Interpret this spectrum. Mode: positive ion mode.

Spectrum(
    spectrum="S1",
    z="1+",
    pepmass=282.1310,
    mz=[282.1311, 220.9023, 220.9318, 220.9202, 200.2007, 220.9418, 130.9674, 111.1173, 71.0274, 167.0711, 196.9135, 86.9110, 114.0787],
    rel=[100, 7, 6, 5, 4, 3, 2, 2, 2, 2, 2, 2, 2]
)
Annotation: Formula: undetermined. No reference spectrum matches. Observed at 673 s.

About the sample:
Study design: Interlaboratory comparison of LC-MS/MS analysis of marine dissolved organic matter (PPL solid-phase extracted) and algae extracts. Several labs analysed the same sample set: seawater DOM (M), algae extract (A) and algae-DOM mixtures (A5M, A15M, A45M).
Run details: run type: blank; method: laboratory 8
Data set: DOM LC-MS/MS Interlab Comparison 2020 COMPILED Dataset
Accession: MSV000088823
